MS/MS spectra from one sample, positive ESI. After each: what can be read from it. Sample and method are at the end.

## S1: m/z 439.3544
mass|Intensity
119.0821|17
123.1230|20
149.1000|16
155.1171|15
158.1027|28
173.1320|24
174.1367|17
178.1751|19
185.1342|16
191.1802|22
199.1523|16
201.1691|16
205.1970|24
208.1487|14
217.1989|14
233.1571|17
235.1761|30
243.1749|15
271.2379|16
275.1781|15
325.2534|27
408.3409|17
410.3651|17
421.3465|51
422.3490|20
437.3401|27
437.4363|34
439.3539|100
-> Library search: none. Formula: undetermined. It comes off at 8.1 min.

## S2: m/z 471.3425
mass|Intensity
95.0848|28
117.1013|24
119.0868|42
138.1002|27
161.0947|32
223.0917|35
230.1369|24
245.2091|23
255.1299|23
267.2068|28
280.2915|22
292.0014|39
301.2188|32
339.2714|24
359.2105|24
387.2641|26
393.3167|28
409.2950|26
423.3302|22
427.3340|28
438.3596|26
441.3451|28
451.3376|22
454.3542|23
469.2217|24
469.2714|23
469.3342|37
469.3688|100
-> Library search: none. Formula: undetermined. Losses from the precursor: HF to 451.3376. Fragments with one fitting formula: 119.0868 C9H11+, 117.1013 C5H13N2O+. It comes off at 7.7 min.

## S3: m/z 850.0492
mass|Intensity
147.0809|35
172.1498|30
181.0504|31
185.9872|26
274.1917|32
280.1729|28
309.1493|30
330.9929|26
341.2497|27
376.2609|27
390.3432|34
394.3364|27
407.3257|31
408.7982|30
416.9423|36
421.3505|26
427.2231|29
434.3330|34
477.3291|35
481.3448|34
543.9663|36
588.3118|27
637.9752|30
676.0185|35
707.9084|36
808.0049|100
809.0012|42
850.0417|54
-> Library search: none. Formula: undetermined. Losses from the precursor: C3H6 to 808.0049. It comes off at 7.2 min.

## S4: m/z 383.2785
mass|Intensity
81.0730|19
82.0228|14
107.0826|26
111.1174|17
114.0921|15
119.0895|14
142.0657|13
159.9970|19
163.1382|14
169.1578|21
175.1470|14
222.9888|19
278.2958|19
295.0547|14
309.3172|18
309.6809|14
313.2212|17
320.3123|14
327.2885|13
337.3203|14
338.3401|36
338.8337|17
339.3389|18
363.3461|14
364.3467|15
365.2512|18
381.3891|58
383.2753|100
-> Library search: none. Formula: undetermined. Fragments with one fitting formula: 142.0657 C10H8N+, 111.1174 C8H15+. It comes off at 7.2 min.

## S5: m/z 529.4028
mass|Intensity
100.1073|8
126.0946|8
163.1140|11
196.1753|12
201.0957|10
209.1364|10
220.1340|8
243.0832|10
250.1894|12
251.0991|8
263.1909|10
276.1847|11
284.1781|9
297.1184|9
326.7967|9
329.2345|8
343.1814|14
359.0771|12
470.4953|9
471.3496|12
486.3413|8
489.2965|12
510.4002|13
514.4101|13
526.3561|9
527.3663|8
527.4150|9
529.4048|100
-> [M]+ of C32H53N2O4; a weak lead is Rocuronium, C=CC[N+]1(C2CC3C4CCC5CC(O)C(N6CCOCC6)CC5(C)C4CCC3(C)C2OC(C)=O)CCCC1 or something close to it. It comes off at 8.2 min.

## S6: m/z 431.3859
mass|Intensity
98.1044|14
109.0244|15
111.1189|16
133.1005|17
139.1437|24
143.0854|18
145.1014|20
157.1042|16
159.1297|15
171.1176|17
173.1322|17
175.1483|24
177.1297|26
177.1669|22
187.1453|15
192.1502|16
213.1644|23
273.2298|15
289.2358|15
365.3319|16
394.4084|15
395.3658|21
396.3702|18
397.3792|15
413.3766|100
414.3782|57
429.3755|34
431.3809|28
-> Best ion formula, uncertain: C29H51O2+. This scan alone may not settle the call. It comes off at 8.1 min.

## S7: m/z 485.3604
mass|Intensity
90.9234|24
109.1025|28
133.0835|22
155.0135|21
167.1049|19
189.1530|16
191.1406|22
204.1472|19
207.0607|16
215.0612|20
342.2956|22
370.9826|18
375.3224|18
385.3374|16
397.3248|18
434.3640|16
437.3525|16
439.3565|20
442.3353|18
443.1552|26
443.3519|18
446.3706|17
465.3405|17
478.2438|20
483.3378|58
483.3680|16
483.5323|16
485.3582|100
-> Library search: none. Formula: undetermined. Losses from the precursor: C2H2O to 443.3519, CH2O2 to 439.3565. Fragments with one fitting formula: 109.1025 C8H13+. It comes off at 8.1 min.

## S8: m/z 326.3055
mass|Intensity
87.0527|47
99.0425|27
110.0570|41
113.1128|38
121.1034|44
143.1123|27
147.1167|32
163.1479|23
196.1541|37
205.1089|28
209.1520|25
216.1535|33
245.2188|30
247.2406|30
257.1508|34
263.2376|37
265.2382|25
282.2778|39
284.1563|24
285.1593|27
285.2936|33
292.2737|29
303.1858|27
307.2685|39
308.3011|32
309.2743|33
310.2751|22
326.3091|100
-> Best ion formula, uncertain: C20H40NO2+. Much of the strong signal is not assigned to this ion. It comes off at 7.1 min.

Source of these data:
Species: Homo sapiens
MS platform: maXis
Preparation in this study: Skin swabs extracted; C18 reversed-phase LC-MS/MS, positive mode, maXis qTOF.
Study design: Skin swabs from Hadza people and from chimpanzees, plus environmental items such as repellents, were profiled by untargeted LC-MS/MS. The design compares skin of different body sites and species against control blanks.
This injection: method: C18 reversed-phase, positive mode, maXis; material: skin swab
Study: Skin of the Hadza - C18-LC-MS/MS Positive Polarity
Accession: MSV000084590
